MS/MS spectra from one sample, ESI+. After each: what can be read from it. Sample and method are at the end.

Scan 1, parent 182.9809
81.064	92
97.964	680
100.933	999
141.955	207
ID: Reads as inorganic or metal-containing ion. This scan alone may not settle the call. It comes off at 8.2 min.

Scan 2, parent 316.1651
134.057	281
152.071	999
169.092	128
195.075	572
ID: Tentative composition C17H22N3O3+. It comes off at 14.8 min.
Peak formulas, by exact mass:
m/z 195.075 C9H11N2O3+
m/z 152.071 C8H10NO2+
m/z 134.057 C3H8N3O3+

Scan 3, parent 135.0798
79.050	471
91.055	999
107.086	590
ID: Ion formula C9H11O+; adduct and structure open. It comes off at 20.3 min.
Structure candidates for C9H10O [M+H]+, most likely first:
2-Phenylpropanal, CC(C=O)c1ccccc1 0.10
Cinnamic alcohol, OCC=Cc1ccccc1 0.08
not listed 0.82
Peak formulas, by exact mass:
m/z 107.086 C8H11+
m/z 91.055 C7H7+

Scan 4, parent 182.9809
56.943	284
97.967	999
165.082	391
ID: Reads as inorganic or metal-containing ion. This scan alone may not settle the call. It comes off at 7.3 min.

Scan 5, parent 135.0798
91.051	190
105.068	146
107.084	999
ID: C9H11O+; most likely C9H10O as [M+H]+. No structure assigned. Likely class: Benzene and substituted derivatives. It comes off at 20.6 min.
Structure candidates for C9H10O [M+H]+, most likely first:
3,4-Dimethylbenzaldehyde, Cc1ccc(C=O)cc1C 0.15
2,4-Dimethylbenzaldehyde, Cc1ccc(C=O)c(C)c1 0.07
3,5-Dimethylbenzaldehyde, Cc1cc(C)cc(C=O)c1 0.04
not listed 0.74
Peak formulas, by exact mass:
m/z 107.084 C8H11+

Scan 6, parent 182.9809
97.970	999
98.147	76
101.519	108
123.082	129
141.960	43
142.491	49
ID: Reads as inorganic or metal-containing ion. This scan alone may not settle the call. It comes off at 8.0 min.

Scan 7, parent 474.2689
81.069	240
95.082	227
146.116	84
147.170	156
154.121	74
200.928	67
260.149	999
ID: Candidate ion formulas, none certain: C21H41NNaO9+ (79% of fragment height). It comes off at 15.5 min.

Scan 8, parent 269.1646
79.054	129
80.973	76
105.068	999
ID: Tentative composition C17H21N2O+. It comes off at 10.3 min.
Structure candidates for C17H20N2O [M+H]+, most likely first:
1,3-Diphenethylurea, O=C(NCCc1ccccc1)NCCc1ccccc1 0.42
1,3-bis[(4-methylphenyl)methyl]urea, Cc1ccc(CNC(=O)NCc2ccc(C)cc2)cc1 0.03
not listed 0.55
Peak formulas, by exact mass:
m/z 105.068 C8H9+
m/z 79.054 C6H7+

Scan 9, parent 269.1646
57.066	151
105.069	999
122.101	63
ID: [M+H]+ of C17H20N2O; best candidate, uncertain: 1,3-Diphenethylurea, O=C(NCCc1ccccc1)NCCc1ccccc1. Likely class: Benzene and substituted derivatives. It comes off at 7.3 min.
Structure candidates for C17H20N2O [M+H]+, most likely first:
1,3-Diphenethylurea, O=C(NCCc1ccccc1)NCCc1ccccc1 0.65
not listed 0.35
Peak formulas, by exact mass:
m/z 105.069 C8H9+

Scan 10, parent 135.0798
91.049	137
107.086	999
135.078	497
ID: C9H11O+; most likely C9H10O as [M+H]+. No structure assigned. Likely class: Benzene and substituted derivatives. It comes off at 19.7 min.
Structure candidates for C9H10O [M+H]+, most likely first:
2,4-Dimethylbenzaldehyde, Cc1ccc(C=O)c(C)c1 0.23
3,4-Dimethylbenzaldehyde, Cc1ccc(C=O)cc1C 0.17
3,5-Dimethylbenzaldehyde, Cc1cc(C)cc(C=O)c1 0.05
2,5-dimethylbenzaldehyde, Cc1ccc(C)c(C=O)c1 0.03
not listed 0.52
Peak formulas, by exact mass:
m/z 135.078 C9H11O+ (precursor)
m/z 107.086 C8H11+

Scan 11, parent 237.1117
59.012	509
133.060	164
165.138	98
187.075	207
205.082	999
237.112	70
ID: Tentative composition C13H17O4+. This scan alone may not settle the call. Some main peaks are unassigned, so the spectrum may be mixed. It comes off at 18.4 min.

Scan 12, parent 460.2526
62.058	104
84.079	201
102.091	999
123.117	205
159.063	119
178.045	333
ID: Fragments with one fitting formula: 84.079 C5H10N+, 62.058 C2H8NO+. Candidate ion formulas, none certain: C20H39NNaO9+ (90% of fragment height). It comes off at 13.2 min.

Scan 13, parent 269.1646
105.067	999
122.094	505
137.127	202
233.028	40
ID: Likely 1,3-Diphenethylurea, O=C(NCCc1ccccc1)NCCc1ccccc1 (C17H20N2O, [M+H]+). Some main peaks are unassigned, so the spectrum may be mixed. It comes off at 17.6 min.

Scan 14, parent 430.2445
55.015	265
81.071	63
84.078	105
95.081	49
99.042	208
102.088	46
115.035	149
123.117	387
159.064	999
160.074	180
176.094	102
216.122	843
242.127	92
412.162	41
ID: [M+H]+ of C21H35NO8; best candidate, uncertain: COC(=O)CCC(=O)OCCN1C(C)(C)CC(OC(=O)CCC(=O)OC)CC1(C)C. This scan alone may not settle the call. It comes off at 13.1 min.
Structure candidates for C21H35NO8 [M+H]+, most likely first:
COC(=O)CCC(=O)OCCN1C(C)(C)CC(OC(=O)CCC(=O)OC)CC1(C)C 0.67
not listed 0.33
Peak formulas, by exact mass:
m/z 216.122 C10H18NO4+
m/z 160.074 C10H10NO+
m/z 159.064 C7H11O4+
m/z 123.117 C9H15+
m/z 81.071 C6H9+

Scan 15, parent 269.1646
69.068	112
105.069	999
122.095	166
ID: Likely 1,3-Diphenethylurea, O=C(NCCc1ccccc1)NCCc1ccccc1 (C17H20N2O, [M+H]+). Likely class: Benzene and substituted derivatives. It comes off at 20.0 min.
Structure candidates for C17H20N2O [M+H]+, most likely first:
1,3-Diphenethylurea, O=C(NCCc1ccccc1)NCCc1ccccc1 0.75
not listed 0.25
Peak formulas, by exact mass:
m/z 122.095 C8H12N+ from *NCCc1ccccc1
m/z 105.069 C8H9+ from *CCc1ccccc1

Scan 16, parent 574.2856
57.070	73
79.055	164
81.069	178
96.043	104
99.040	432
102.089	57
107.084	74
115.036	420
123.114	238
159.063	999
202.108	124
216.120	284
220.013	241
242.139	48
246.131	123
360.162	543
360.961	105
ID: Tentative composition C27H44NO12+. It comes off at 17.5 min.
Peak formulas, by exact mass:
m/z 246.131 C11H20NO5+
m/z 242.139 C12H20NO4+
m/z 202.108 C9H16NO4+
m/z 159.063 C7H11O4+
m/z 107.084 C8H11+
m/z 96.043 C5H6NO+
m/z 81.069 C6H9+
m/z 79.055 C6H7+
m/z 57.070 C4H9+

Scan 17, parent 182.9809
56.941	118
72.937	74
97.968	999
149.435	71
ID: Reads as inorganic or metal-containing ion. It comes off at 9.7 min.

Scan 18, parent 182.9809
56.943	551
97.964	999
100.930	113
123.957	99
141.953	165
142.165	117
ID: Reads as inorganic or metal-containing ion. It comes off at 11.9 min.

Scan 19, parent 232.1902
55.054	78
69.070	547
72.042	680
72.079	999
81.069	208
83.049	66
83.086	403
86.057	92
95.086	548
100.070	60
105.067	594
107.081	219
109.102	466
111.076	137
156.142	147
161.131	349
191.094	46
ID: Tentative composition C12H26NO3+. It comes off at 20.4 min.
Peak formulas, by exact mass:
m/z 161.131 C12H17+
m/z 109.102 C8H13+
m/z 95.086 C7H11+
m/z 83.086 C6H11+
m/z 83.049 C5H7O+
m/z 81.069 C6H9+
m/z 72.079 C4H10N+
m/z 69.070 C5H9+
m/z 55.054 C4H7+

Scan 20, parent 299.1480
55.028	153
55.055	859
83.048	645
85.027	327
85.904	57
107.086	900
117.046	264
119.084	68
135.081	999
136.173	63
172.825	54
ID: C15H23O6+; most likely C15H22O6 as [M+H]+. No structure assigned. This scan alone may not settle the call. It comes off at 13.0 min.
Peak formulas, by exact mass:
m/z 135.081 C9H11O+
m/z 119.084 C9H11+
m/z 107.086 C8H11+
m/z 85.027 C4H5O2+
m/z 83.048 C5H7O+
m/z 55.055 C4H7+

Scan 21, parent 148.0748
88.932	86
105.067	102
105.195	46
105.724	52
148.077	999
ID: Ion formula C9H10NO+; adduct and structure open. This scan alone may not settle the call. It comes off at 13.7 min.

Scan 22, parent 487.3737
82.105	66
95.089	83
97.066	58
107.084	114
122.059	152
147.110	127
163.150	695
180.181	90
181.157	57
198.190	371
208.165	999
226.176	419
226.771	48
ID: Tentative composition C26H51N2O6+. This scan alone may not settle the call. Some main peaks are unassigned, so the spectrum may be mixed. It comes off at 20.2 min.

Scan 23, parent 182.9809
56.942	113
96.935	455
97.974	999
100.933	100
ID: Reads as inorganic or metal-containing ion. This scan alone may not settle the call. It comes off at 4.9 min.

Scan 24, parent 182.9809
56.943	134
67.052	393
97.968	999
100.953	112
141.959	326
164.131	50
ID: Reads as inorganic or metal-containing ion. It comes off at 9.3 min.

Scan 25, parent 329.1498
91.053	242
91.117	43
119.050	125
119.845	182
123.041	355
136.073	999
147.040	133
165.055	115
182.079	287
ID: C18H21N2O4+; most likely C18H20N2O4 as [M+H]+. No structure assigned. Likely class: Carboxylic acids and derivatives. It comes off at 14.8 min.
Peak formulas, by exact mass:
m/z 182.079 C9H12NO3+
m/z 165.055 C9H9O3+
m/z 147.040 C4H7N2O4+
m/z 123.041 C2H7N2O4+
m/z 119.050 C8H7O+
m/z 91.053 C7H7+

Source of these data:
Organism: Streptomyces sp.
Mass spectrometer: 6530A Q-TOF LC/MS
Sample: latitude and longitude as deposited: 18.06 N, 89.48 W; strain: KL118A
Title: Mexican Actinobacterial Isolates
Tags: Streptomyces, Nocardia, Natural products
Accession: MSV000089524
